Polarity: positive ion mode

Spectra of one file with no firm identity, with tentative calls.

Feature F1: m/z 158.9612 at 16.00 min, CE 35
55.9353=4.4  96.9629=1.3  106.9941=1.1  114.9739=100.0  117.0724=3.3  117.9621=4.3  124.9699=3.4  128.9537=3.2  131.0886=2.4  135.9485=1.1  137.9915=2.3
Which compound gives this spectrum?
Reads as inorganic or metal-containing ion. (p = 0.80)

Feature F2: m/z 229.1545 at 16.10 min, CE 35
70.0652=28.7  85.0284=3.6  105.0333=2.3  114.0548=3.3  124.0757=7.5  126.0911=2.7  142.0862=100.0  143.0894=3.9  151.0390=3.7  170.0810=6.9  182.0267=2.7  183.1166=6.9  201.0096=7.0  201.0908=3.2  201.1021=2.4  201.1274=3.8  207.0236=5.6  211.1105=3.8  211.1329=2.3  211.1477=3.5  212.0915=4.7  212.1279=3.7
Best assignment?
Ion C11H21N2O3+, likely [M+H]+ of C11H20N2O3; structure open. (p = 0.77).
Fragment ions: 70.0652 = C4H8N+ | 124.0757 = C7H10NO+ | 142.0862 = C7H12NO2+ loss of C4H9NO | 170.0810 = C8H12NO3+ loss of C3H9N

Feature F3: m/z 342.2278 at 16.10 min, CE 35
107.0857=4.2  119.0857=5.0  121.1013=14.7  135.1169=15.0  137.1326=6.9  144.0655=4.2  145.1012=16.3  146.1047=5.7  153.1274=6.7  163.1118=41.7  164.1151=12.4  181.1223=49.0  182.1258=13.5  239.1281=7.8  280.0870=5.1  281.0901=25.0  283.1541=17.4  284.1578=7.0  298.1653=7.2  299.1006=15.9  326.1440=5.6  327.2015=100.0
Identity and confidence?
Ion formula probably C18H32NO5+. (p = 0.54).
Fragment ions: 107.0857 = C8H11+ | 119.0857 = C9H11+ | 121.1013 = C9H13+ | 135.1169 = C10H15+ | 137.1326 = C10H17+ | 144.0655 = C6H10NO3+ | 145.1012 = C11H13+ | 153.1274 = C10H17O+ | 163.1118 = C11H15O+ | 181.1223 = C11H17O2+ | 239.1281 = C13H19O4+ | 283.1541 = C15H23O5+ loss of C3H9N | 298.1653 = C15H24NO5+ loss of C3H8

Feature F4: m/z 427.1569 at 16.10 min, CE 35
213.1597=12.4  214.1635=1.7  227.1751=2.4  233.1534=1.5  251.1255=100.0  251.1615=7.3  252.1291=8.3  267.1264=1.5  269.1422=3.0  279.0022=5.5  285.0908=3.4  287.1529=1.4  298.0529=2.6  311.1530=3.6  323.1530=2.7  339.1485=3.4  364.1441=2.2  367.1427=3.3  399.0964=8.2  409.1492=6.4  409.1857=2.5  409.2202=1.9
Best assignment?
Ion C18H28NaO10+, likely [M+Na]+ of C18H28O10; structure open. (p = 0.76).
Fragment ions: 251.1255 = C12H20NaO4+ | 251.1615 = C13H24NaO3+ | 409.1492 = C18H26NaO9+ loss of H2O

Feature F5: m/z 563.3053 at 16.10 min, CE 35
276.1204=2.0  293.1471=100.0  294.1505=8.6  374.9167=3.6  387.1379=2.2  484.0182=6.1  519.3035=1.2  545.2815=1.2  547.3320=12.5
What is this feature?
Ion formula probably C26H44N4NaO8+. (p = 0.65)

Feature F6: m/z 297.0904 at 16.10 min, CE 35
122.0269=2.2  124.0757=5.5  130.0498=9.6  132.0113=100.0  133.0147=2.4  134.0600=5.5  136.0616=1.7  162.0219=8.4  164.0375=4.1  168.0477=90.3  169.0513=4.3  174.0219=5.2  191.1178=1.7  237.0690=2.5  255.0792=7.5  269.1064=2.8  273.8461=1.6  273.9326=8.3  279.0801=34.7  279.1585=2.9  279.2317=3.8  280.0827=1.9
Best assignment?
Ion formula probably C13H17N2O4S+. (p = 0.77).
Fragment ions: 124.0757 = C7H10NO+ | 130.0498 = C5H8NO3+ | 132.0113 = C4H6NO2S+ | 134.0600 = C8H8NO+ | 162.0219 = C5H8NO3S+ | 164.0375 = C5H10NO3S+ | 168.0477 = C8H10NOS+ | 174.0219 = C6H8NO3S+ | 255.0792 = C11H15N2O3S+ loss of C2H2O | 279.0801 = C13H15N2O3S+ loss of H2O

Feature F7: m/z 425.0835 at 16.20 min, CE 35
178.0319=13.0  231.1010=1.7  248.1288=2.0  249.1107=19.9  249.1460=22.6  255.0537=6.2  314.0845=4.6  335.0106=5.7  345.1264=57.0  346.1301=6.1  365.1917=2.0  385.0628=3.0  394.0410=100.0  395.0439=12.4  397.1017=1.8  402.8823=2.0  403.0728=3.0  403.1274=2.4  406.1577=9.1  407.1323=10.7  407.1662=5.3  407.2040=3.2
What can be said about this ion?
Ion formula probably C18H21N2O6S2+. (p = 0.57).
Fragment ions: 178.0319 = C9H8NOS+ | 249.1107 = C14H17O4+ | 314.0845 = C17H16NO3S+ | 345.1264 = C18H21N2O3S+ loss of SO3 | 394.0410 = C17H16NO6S2+ loss of CH5N
Ranked candidates for C18H20N2O6S2 [M+H]+: CNCCN1C(=O)C(O)C(c2ccc(OS(=O)(=O)O)cc2)Sc2ccccc21 (in silico) 0.10 | CNCCN1C(=O)C(OS(=O)(=O)O)C(c2ccc(O)cc2)Sc2ccccc21 (in silico) 0.04 | something else 0.86

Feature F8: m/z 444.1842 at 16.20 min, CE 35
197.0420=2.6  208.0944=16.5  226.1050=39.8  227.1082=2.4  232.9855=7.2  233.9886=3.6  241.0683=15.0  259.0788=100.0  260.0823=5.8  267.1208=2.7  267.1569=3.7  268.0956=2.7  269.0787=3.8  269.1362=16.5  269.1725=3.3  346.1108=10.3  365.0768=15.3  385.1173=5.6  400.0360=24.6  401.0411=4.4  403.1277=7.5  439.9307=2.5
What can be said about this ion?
Ion formula probably C18H31NNaO10+. (p = 0.62).
Fragment ions: 208.0944 = C9H15NNaO3+ | 226.1050 = C9H17NNaO4+

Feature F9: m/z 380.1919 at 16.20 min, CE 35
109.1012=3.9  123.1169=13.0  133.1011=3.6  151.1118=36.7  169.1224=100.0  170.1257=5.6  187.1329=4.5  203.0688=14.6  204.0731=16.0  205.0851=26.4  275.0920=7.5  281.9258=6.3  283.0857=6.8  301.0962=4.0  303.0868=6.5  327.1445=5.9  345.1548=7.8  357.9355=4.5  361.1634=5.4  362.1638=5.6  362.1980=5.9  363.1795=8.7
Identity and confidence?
Ion formula probably C16H30NO9+. (p = 0.59).
Fragment ions: 123.1169 = C9H15+ | 151.1118 = C10H15O+ | 169.1224 = C10H17O2+ | 187.1329 = C10H19O3+ | 203.0688 = C12H11O3+ | 205.0851 = C12H13O3+ | 327.1445 = C16H23O7+ loss of 2 H2O + NH3 | 345.1548 = C16H25O8+ loss of H2O + NH3

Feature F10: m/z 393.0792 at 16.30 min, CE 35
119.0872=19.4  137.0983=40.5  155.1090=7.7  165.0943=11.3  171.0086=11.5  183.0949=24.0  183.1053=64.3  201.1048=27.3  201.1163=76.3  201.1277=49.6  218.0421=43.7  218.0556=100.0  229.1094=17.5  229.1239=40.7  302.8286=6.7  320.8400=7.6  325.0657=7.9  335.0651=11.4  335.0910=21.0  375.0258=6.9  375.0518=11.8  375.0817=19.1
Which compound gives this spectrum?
Ion formula C16H18NaO10+; adduct and structure open. A better scan would help confirm this. Some main peaks are unassigned, so the spectrum may be mixed.

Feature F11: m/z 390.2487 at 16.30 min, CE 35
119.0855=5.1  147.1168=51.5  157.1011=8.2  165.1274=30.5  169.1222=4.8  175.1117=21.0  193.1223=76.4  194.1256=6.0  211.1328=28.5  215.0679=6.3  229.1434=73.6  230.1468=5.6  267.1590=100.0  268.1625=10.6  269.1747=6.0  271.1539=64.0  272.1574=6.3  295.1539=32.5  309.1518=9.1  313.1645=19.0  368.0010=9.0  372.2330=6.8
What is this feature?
Ion formula C19H36NO7+; adduct and structure open. Class: Fatty Acyls. (p = 0.99).
Fragment ions: 119.0855 = C9H11+ | 147.1168 = C11H15+ | 157.1011 = C12H13+ | 165.1274 = C11H17O+ | 169.1222 = C10H17O2+ | 175.1117 = C12H15O+ | 193.1223 = C12H17O2+ | 211.1328 = C12H19O3+ | 229.1434 = C12H21O4+ | 269.1747 = C15H25O4+ | 271.1539 = C14H23O5+ | 295.1539 = C16H23O5+ loss of C3H13NO2 | 313.1645 = C16H25O6+ loss of C3H11NO

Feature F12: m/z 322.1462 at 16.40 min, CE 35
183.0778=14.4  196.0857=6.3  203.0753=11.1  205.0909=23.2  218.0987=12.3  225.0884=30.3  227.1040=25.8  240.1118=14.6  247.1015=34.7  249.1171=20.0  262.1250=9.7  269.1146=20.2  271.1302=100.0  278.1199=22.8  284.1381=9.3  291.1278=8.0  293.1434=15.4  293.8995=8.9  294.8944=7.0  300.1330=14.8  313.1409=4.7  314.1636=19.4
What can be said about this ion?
Probably not a sample metabolite as such: calcium adduct ion, CaC17H25NONa+. (p = 0.55)

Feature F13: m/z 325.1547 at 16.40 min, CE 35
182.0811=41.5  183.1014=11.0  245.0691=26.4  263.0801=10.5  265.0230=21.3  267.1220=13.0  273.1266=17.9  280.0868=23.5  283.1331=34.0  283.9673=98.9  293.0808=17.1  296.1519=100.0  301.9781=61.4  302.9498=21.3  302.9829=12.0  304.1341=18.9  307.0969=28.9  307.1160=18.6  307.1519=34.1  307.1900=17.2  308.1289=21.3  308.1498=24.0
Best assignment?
Ion formula probably C19H21N2O3+.

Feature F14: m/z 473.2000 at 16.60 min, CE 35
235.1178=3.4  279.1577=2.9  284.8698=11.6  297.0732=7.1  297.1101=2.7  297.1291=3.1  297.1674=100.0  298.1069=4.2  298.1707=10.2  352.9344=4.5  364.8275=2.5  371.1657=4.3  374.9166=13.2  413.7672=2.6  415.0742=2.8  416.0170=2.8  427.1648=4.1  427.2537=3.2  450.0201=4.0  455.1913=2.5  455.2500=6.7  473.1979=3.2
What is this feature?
Ion C20H34NaO11+, likely [M+Na]+ of C20H34O11; structure open. A better scan would help confirm this. (p = 0.74).
Fragment ions: 297.1674 = C14H26NaO5+ | 371.1657 = C16H28NaO8+ | 473.1979 = C20H34NaO11+ precursor

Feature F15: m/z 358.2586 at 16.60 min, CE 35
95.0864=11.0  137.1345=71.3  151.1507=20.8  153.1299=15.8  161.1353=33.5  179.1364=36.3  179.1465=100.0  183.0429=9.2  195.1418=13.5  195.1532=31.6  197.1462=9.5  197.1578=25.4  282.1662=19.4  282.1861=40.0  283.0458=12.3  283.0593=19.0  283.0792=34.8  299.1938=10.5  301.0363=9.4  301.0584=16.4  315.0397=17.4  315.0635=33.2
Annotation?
Ion formula probably C19H36NO5+. Some main peaks are unassigned, so the spectrum may be mixed.

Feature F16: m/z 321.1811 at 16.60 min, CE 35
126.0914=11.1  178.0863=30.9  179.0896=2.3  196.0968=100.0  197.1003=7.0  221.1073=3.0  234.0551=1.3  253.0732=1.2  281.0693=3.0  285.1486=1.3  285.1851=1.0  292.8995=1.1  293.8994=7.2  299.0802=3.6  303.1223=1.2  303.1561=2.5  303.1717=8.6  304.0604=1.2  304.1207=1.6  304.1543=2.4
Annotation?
Ion formula probably C17H25N2O4+. (p = 0.81).
Fragment ions: 126.0914 = C7H12NO+ | 178.0863 = C10H12NO2+ | 196.0968 = C10H14NO3+ | 303.1717 = C17H23N2O3+ loss of H2O

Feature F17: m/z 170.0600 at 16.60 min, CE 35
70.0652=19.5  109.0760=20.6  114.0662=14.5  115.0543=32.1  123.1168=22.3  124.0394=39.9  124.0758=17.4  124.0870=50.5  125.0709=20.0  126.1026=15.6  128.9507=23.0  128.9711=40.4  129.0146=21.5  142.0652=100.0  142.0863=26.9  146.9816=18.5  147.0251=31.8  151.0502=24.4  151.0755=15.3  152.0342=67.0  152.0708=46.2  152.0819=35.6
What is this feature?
Ion formula probably C11H8NO+. This spectrum alone may not be enough to confirm it. Some main peaks are unassigned, so the spectrum may be mixed.

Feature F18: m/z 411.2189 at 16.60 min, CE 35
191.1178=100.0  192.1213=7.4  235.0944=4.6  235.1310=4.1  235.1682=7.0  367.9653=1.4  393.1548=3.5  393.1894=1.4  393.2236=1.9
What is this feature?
[M+H]+ of C23H27FN4O2; best candidate, uncertain: Risperidone, Cc1nc2n(c(=O)c1CCN1CCC(c3noc4cc(F)ccc34)CC1)CCCC2. Class: Pyridopyrimidines. (p = 0.64).
Fragment ions: 235.1682 = C15H23O2+
Ranked candidates for C23H27FN4O2 [M+H]+: Risperidone, Cc1nc2n(c(=O)c1CCN1CCC(c3noc4cc(F)ccc34)CC1)CCCC2 0.64 | Cc1nc2n(c(=O)c1CCN1CCC(c3noc4ccc(F)cc34)CC1)CCCC2 0.08 | something else 0.28

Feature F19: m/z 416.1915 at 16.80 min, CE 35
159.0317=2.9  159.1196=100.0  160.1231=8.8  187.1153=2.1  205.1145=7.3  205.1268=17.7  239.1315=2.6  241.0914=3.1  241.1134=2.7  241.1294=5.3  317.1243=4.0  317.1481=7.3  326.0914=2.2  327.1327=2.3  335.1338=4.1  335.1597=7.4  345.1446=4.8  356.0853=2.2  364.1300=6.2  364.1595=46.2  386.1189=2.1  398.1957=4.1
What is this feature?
Ion formula probably C19H30NO9+. Some main peaks are unassigned, so the spectrum may be mixed.

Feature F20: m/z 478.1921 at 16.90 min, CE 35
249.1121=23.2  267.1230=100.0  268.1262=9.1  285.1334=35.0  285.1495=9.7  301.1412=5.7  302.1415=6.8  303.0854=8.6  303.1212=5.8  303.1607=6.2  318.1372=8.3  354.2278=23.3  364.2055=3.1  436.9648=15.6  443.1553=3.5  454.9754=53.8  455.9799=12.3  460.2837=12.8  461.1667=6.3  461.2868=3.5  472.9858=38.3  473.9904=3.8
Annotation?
Ion formula probably C20H32NO12+. (p = 0.58).
Fragment ions: 249.1121 = C14H17O4+ | 267.1230 = C14H19O5+ | 285.1334 = C14H21O6+ | 285.1495 = C18H21O3+ | 301.1412 = C18H21O4+ | 302.1415 = C17H20NO4+ | 303.1212 = C17H19O5+ | 303.1607 = C18H23O4+ | 318.1372 = C10H24NO10+ | 461.1667 = C20H29O12+ loss of NH3

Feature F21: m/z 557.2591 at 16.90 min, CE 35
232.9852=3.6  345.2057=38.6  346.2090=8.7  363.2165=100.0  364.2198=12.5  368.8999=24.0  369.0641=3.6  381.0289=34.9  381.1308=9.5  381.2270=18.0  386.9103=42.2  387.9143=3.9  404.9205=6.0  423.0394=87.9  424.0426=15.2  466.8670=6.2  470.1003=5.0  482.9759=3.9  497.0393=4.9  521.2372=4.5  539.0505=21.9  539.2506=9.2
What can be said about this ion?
Ion formula probably C27H41O12+. Some main peaks are unassigned, so the spectrum may be mixed.

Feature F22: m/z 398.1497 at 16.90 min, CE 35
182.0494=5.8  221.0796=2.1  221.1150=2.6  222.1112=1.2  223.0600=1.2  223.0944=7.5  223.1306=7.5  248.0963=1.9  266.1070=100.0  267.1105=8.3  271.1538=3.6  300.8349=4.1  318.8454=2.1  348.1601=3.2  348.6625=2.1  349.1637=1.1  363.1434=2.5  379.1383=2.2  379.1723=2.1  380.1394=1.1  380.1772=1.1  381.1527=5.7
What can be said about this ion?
[M+H]+ of C16H23N5O5S; best candidate, uncertain: 2-Methylthioribosyl-trans-zeatin, CSc1nc(NCC=C(C)CO)c2ncn(C3OC(CO)C(O)C3O)c2n1. (p = 0.66).
Fragment ions: 223.1306 = C8H19N2O5+ | 266.1070 = C11H16N5OS+
Ranked candidates for C16H23N5O5S [M+H]+: 2-Methylthioribosyl-trans-zeatin, CSc1nc(NCC=C(C)CO)c2ncn(C3OC(CO)C(O)C3O)c2n1 0.66 | something else 0.34
